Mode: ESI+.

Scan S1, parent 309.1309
59.0496 (76, C3H7O+), 71.0494 (85, C4H7O+), 84.0809 (108, C5H10N+), 95.0855 (147, C7H11+), 97.0648 (484, C6H9O+), 99.0442 (97, C5H7O2+), 101.0598 (202, C5H9O2+), 109.0651 (81, C7H9O+), 115.0755 (408, C6H11O2+), 123.0418 (69), 123.0805 (126), 125.0212 (104), 141.0913 (149, C8H13O2+), 181.0839 (72), 221.1149 (85), 251.0913 (151), 253.1048 (88), 309.1307 (999, C11H21N2O8+ precursor)
-> Best ion formula, uncertain: C11H21N2O8+. This spectrum alone may not be enough to confirm it. Retention 140 s.
Candidates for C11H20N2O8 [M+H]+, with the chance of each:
- 30% NC(=O)CCC(NCC(=O)C(O)C(O)C(O)CO)C(=O)O
- 70% none of these

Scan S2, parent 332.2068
70.0655 (207, C4H8N+), 74.0967 (999, C4H12N+), 84.0810 (152, C5H10N+), 86.0965 (141, C5H12N+), 88.0757 (249, C4H10NO+), 97.0648 (181, C6H9O+), 101.0598 (245, C5H9O2+), 111.0442 (180, C6H7O2+), 115.0756 (147, C6H11O2+), 123.0807 (274), 131.0709 (130, C6H11O3+), 153.0912 (177, C9H13O2+), 169.0861 (210, C9H13O3+), 195.1020 (215), 213.1124 (130, C11H17O4+), 251.1273 (134, C14H19O4+), 253.1436 (150, C14H21O4+), 332.2061 (251, C16H30NO6+ precursor)
-> Best ion formula, uncertain: C16H30NO6+. This scan alone may not settle the call. Retention 141 s.

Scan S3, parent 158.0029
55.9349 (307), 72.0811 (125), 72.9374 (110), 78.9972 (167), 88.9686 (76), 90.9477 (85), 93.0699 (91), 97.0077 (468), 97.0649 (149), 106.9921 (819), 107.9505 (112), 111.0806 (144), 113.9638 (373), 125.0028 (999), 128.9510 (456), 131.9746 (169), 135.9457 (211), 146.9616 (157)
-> Reads as iron adduct ion (FeC5H10O2+). This scan alone may not settle the call. Retention 142 s.

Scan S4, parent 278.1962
69.0702 (102, C5H9+), 95.0856 (119, C7H11+), 97.0649 (999, C6H9O+), 98.0683 (77), 99.0441 (80, C5H7O2+), 101.0598 (147, C5H9O2+), 109.1013 (86, C8H13+), 115.0756 (620, C6H11O2+), 117.0548 (111, C5H9O3+), 120.0810 (380), 123.0806 (175), 125.0600 (206, C7H9O2+), 137.0966 (103, C9H13O+), 143.0706 (70, C7H11O3+), 155.1069 (90), 165.0912 (107, C10H13O2+), 183.1019 (84, C10H15O3+), 243.1227 (81)
-> Best ion formula, uncertain: C13H28NO5+. Retention 143 s.

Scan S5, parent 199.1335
69.0338 (77, C4H5O+), 93.0699 (87, C7H9+), 95.0855 (91, C7H11+), 97.0649 (168, C6H9O+), 101.0598 (338, C5H9O2+), 106.9921 (67), 111.0806 (58, C7H11O+), 121.1014 (410, C9H13+), 123.0806 (999), 124.0841 (85), 125.0029 (71), 128.9510 (163), 131.9746 (64), 153.0908 (77, C9H13O2+), 155.1069 (67, C9H15O2+), 158.0030 (79), 158.9615 (66), 181.0861 (196)
-> Likely formula C11H18O3 ([M+H]+, ion C11H19O3+). Retention 143 s.

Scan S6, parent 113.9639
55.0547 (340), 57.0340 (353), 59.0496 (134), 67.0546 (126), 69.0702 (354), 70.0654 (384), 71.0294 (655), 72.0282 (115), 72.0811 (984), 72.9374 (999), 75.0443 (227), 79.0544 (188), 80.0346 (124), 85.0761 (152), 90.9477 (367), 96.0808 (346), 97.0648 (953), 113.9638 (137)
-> Not annotated. Retention 143 s.

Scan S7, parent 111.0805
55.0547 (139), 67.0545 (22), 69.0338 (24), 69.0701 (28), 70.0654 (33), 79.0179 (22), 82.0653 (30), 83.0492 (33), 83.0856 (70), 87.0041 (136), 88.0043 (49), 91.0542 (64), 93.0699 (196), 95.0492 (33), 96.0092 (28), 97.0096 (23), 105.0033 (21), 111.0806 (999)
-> Losses from the precursor: H2O to 93.0699, CO to 83.0856, C2H4 to 83.0492, C2H2O to 69.0701. Small ions: 93.0699 C7H9+, 83.0856 C6H11+, 82.0653 C5H8N+, 70.0654 C4H8N+, 69.0701 C5H9+, 69.0338 C4H5O+, 67.0545 C5H7+, 55.0547 C4H7+. Retention 144 s.

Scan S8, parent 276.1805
97.0648 (738, C6H9O+), 101.0598 (333, C5H9O2+), 109.0650 (186, C7H9O+), 109.1013 (183, C8H13+), 111.0441 (200, C6H7O2+), 111.0805 (278, C7H11O+), 113.0598 (240, C6H9O2+), 115.0755 (999, C6H11O2+), 123.0806 (396), 125.0600 (161, C7H9O2+), 137.0964 (233, C9H13O+), 139.0757 (621, C8H11O2+), 153.0913 (257), 155.0705 (279), 155.1068 (679, C9H15O2+), 201.0761 (247), 241.1070 (298), 259.1176 (256)
-> Likely formula C13H22O5 ([M+NH4]+, ion C13H26NO5+). Retention 145 s.

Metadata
Sample origin: Mus musculus
MS platform: Q Exactive
Preparation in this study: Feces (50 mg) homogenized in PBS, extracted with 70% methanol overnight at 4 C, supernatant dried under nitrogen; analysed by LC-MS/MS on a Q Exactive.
Treatment: mono-colonized with Klebsiella sp
Material: feces
Dataset: Mono-Colonized GF Reporter Mice
